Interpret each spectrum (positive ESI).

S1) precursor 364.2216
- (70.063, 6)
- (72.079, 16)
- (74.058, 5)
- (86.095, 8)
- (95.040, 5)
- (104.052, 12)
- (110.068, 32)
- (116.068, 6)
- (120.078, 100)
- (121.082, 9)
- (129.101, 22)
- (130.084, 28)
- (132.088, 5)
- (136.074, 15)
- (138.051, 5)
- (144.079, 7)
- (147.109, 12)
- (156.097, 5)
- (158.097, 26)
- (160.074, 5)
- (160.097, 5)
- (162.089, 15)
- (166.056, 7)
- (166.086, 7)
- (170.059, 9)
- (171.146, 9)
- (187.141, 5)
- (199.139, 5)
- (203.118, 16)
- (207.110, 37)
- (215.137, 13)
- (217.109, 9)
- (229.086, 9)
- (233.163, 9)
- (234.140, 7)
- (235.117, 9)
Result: C19H30N3O4+; most likely C19H29N3O4 as [M+H]+. No structure assigned. This scan alone may not settle the call. It comes off at 3.1 min.
Annotated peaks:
70.063 C4H8N+
72.079 C4H10N+
74.058 C3H8NO+
86.095 C5H12N+
116.068 C5H10NO2+
129.101 C6H13N2O+
130.084 C6H12NO2+
136.074 C8H10NO+
144.079 C10H10N+
160.074 C10H10NO+
160.097 C7H14NO3+
162.089 C10H12NO+
166.086 C9H12NO2+
170.059 C11H8NO+
171.146 C9H19N2O+
187.141 C9H19N2O2+
207.110 C11H15N2O2+
215.137 C10H19N2O3+
233.163 C14H21N2O+
234.140 C9H20N3O4+
Chance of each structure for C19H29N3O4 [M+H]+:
Val-Val-Phe, CC(C)C(N)C(=O)NC(C(=O)NC(Cc1ccccc1)C(=O)O)C(C)C: 0.26
not listed: 0.74

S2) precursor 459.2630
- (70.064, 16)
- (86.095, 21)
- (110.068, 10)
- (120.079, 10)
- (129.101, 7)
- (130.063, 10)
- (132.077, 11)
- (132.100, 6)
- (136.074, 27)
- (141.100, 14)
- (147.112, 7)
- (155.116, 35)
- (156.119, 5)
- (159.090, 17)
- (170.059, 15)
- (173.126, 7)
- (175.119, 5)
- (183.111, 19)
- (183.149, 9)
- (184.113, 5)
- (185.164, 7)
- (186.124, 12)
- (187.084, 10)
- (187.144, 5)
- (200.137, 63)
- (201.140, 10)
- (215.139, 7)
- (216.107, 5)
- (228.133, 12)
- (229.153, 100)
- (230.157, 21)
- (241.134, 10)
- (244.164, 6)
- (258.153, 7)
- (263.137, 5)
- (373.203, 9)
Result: C21H39N4O5S+; most likely C21H38N4O5S as [M+H]+. No structure assigned. It comes off at 3.2 min.
Annotated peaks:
70.064 C4H8N+
86.095 C5H12N+
129.101 C6H13N2O+
130.063 C9H8N+
132.100 C6H14NO2+
136.074 C8H10NO+
141.100 C7H13N2O+
147.112 C6H15N2O2+
155.116 C8H15N2O+
159.090 C10H11N2+
173.126 C8H17N2O2+
183.111 C9H15N2O2+
183.149 C10H19N2O+
185.164 C10H21N2O+
187.084 C11H11N2O+
187.144 C9H19N2O2+
200.137 C9H18N3O2+
228.133 C10H18N3O3+
229.153 C11H21N2O3+
244.164 C11H22N3O3+
263.137 C14H19N2O3+

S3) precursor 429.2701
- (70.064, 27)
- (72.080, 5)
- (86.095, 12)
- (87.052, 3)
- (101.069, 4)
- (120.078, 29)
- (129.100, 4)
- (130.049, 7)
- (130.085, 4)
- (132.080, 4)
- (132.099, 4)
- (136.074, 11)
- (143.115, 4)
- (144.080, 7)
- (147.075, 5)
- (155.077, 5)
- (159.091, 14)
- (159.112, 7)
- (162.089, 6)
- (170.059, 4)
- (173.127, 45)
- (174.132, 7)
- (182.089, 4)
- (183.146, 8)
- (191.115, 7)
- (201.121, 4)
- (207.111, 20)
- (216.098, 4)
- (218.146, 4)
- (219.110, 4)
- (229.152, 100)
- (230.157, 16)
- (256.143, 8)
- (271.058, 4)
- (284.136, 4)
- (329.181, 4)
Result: Best ion formula, uncertain: C20H37N4O6+. It comes off at 3.3 min.
Annotated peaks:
70.064 C4H8N+
72.080 C4H10N+
86.095 C5H12N+
129.100 C6H13N2O+
130.049 C5H8NO3+
132.080 C9H10N+
136.074 C8H10NO+
143.115 C7H15N2O+
144.080 C10H10N+
147.075 C5H11N2O3+
159.091 C10H11N2+
159.112 C7H15N2O2+
162.089 C10H12NO+
173.127 C8H17N2O2+
182.089 C8H12N3O2+
183.146 C10H19N2O+
191.115 C11H15N2O+
207.111 C11H15N2O2+
219.110 C12H15N2O2+
229.152 C11H21N2O3+

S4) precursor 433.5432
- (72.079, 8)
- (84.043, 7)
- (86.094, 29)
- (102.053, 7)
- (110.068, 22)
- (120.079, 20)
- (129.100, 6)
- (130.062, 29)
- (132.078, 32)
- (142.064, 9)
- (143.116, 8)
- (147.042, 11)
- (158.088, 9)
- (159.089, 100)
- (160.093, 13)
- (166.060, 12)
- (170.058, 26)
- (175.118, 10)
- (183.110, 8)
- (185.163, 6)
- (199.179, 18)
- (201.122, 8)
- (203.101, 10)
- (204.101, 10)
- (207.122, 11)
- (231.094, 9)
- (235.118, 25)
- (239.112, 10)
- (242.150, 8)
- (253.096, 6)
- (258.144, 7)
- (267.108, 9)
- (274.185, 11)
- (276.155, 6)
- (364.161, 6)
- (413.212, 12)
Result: Fragments with one fitting formula: 102.053 C4H8NO2+, 86.094 C5H12N+, 72.079 C4H10N+. Formula: undetermined. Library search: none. It comes off at 3.2 min.

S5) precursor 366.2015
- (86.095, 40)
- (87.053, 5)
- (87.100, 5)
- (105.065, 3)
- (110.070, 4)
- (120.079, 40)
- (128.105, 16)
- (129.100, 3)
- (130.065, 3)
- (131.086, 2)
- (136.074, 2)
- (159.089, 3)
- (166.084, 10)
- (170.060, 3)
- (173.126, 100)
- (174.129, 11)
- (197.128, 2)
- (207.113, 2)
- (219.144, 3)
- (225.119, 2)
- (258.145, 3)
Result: [M+H]+ of C18H27N3O5; a weak lead is Ser-Leu-Phe, CC(C)CC(NC(=O)C(N)CO)C(=O)NC(Cc1ccccc1)C(=O)O or something close to it. Likely class: Polypeptides. It comes off at 3.2 min.
Annotated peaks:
86.095 C5H12N+
128.105 C7H14NO+
166.084 C9H12NO2+
173.126 C8H17N2O2+
Chance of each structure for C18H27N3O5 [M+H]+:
Ser-Leu-Phe, CC(C)CC(NC(=O)C(N)CO)C(=O)NC(Cc1ccccc1)C(=O)O: 0.26
Ser-Ile-Phe, CCC(C)C(NC(=O)C(N)CO)C(=O)NC(Cc1ccccc1)C(=O)O: 0.07
not listed: 0.67

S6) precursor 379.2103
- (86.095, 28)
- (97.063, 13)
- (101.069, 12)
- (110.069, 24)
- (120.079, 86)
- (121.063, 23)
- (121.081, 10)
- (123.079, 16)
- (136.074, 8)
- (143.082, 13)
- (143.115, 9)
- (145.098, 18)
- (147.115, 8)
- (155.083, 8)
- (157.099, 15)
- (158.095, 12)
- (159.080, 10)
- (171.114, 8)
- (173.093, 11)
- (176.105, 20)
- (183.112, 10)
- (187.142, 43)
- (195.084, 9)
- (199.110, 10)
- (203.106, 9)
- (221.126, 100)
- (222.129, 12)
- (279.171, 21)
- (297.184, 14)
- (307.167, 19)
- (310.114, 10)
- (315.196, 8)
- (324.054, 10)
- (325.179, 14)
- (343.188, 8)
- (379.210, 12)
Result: Mass differences fit 3 H2O to 325.179. Fragments with one fitting formula: 158.095 C11H12N+, 101.069 C4H9N2O+, 86.095 C5H12N+. Formula: undetermined. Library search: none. It comes off at 3.1 min.

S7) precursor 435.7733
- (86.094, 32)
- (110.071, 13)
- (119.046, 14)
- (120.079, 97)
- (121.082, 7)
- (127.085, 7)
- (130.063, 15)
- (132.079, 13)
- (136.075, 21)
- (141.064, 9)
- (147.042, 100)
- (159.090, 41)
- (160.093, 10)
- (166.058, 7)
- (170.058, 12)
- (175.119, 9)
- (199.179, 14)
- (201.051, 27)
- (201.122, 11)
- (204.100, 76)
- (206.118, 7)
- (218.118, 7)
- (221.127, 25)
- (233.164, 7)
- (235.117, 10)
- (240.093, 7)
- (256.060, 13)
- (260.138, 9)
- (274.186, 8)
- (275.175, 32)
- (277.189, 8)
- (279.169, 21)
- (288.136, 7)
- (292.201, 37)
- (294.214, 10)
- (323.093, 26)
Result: Fragments with one fitting formula: 86.094 C5H12N+. Formula: undetermined. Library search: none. It comes off at 3.2 min.

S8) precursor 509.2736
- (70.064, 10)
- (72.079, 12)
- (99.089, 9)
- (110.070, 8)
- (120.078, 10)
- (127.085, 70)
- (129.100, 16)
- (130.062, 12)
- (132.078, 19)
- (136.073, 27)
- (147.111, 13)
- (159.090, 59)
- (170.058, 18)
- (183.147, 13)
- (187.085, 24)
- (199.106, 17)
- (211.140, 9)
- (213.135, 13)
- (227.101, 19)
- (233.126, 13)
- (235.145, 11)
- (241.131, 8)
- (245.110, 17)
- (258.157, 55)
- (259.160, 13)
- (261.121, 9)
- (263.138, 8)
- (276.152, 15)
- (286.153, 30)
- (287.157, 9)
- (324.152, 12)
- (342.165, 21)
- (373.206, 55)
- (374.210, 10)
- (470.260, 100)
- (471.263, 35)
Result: Fragments with one fitting formula: 99.089 C5H11N2+, 72.079 C4H10N+, 70.064 C4H8N+. Formula: undetermined. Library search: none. It comes off at 3.2 min.

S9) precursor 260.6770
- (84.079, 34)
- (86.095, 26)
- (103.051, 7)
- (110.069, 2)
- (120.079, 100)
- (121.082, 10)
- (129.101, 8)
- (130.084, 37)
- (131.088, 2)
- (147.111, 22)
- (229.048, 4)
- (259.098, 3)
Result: Formula: undetermined. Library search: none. It comes off at 3.0 min.

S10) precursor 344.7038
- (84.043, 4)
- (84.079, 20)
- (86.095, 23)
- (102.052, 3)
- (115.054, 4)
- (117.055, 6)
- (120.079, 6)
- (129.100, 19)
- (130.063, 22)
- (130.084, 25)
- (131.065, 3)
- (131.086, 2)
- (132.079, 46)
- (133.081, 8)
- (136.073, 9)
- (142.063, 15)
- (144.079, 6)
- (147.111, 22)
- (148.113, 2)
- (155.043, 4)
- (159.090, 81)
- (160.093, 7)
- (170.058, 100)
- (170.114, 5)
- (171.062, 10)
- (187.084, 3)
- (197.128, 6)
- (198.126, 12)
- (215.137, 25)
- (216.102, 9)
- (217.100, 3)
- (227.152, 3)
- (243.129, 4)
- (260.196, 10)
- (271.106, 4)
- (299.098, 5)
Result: Fragments with one fitting formula: 86.095 C5H12N+, 84.079 C5H10N+. Formula: undetermined. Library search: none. It comes off at 3.3 min.

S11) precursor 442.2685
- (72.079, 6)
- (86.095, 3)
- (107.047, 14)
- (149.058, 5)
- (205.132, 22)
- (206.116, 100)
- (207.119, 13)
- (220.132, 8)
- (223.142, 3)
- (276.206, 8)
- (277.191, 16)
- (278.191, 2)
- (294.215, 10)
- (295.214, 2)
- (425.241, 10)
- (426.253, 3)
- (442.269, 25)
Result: C25H36N3O4+; most likely C25H35N3O4 as [M+H]+. No structure assigned. Likely class: Phenols. It comes off at 3.1 min.
Annotated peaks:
72.079 C4H10N+
107.047 C7H7O+
149.058 C9H9O2+
205.132 C12H17N2O+
206.116 C12H16NO2+
220.132 C13H18NO2+
276.206 C16H26N3O+
294.215 C16H28N3O2+
425.241 C25H33N2O4+ loss of NH3
442.269 C25H36N3O4+ (precursor)
Chance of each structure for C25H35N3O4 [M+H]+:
NCCCCN(CCCNC(=O)CCc1ccc(O)cc1)C(=O)CCc1ccc(O)cc1 (in silico): 0.11
O=C(CCc1ccc(O)cc1)NCCCCNCCCNC(=O)CCc1ccc(O)cc1 (in silico): 0.05
not listed: 0.84

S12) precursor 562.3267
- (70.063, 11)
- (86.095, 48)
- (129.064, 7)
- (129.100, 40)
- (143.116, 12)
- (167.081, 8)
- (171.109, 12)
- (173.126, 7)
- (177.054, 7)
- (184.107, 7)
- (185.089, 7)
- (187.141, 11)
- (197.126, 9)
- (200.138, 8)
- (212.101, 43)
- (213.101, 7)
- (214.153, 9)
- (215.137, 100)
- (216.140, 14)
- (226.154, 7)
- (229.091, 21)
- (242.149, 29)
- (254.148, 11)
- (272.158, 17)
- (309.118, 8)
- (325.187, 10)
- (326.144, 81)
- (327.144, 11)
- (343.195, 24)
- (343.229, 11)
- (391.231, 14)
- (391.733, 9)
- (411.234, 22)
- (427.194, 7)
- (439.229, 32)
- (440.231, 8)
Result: Fragments with one fitting formula: 86.095 C5H12N+, 70.063 C4H8N+. Formula: undetermined. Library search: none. It comes off at 3.2 min.

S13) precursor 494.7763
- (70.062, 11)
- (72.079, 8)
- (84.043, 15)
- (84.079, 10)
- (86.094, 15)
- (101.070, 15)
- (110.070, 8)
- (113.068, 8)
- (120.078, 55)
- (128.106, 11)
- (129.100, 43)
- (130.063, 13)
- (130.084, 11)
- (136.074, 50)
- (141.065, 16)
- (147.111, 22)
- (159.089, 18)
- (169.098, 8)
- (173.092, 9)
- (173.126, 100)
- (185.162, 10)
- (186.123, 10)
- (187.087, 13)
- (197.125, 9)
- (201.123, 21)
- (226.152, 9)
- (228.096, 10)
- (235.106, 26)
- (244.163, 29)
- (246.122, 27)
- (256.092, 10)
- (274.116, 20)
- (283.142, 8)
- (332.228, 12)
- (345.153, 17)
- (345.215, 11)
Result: Fragments with one fitting formula: 101.070 C4H9N2O+, 86.094 C5H12N+, 84.079 C5H10N+, 72.079 C4H10N+. Formula: undetermined. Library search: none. It comes off at 3.1 min.

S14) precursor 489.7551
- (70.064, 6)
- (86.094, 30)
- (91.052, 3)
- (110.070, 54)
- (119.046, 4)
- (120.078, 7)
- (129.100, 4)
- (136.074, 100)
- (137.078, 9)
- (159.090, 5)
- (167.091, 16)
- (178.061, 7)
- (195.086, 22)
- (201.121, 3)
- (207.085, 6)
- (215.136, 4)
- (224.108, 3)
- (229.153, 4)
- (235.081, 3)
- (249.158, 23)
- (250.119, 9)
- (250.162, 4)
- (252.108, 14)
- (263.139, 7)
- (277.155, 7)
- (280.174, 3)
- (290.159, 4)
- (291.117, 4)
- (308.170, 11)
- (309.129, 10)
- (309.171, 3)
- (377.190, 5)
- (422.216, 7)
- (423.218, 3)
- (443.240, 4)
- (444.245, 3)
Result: Fragments with one fitting formula: 86.094 C5H12N+, 70.064 C4H8N+. Formula: undetermined. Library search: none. It comes off at 3.3 min.

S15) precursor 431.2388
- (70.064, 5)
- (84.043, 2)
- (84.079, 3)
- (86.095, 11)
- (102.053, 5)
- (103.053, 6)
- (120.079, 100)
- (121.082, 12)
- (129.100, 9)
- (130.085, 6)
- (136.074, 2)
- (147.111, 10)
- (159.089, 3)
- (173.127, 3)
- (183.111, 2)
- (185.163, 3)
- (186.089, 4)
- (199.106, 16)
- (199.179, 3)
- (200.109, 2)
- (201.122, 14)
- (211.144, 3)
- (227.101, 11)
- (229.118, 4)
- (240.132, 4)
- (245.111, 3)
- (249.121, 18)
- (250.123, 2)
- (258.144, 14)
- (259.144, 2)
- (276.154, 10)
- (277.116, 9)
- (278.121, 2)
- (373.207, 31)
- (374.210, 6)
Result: Best ion formula, uncertain: C16H31N8O6+. The call may need more than this one scan. It comes off at 3.1 min.
Annotated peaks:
70.064 C4H8N+
86.095 C5H12N+
102.053 C4H8NO2+
103.053 C8H7+
129.100 C6H13N2O+
130.085 C6H12NO2+
147.111 C6H15N2O2+
199.106 C9H15N2O3+
201.122 C9H17N2O3+
258.144 C11H20N3O4+
276.154 C11H22N3O5+

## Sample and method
Organism or sample type: Mus musculus
Instrument: maXis
Study design: Fecal metabolomics of mice in a study of how CRTAM modulation affects the balance between gut microbiota and the mucosal immune system, at baseline and during enteric Salmonella infection. Fecal samples were collected from individual mice at several days around infection, alongside extraction blanks.
Sex: male
Method: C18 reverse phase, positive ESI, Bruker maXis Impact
Health: unhealthy (Salmonella infected)
Extract: 50% methanol
Treatment: Salmonella infection
Material: feces
Time: day 15
Project: SEED - Mouse Fecal Samples
Tags: mouse, fecal, CMI, SEED
Repository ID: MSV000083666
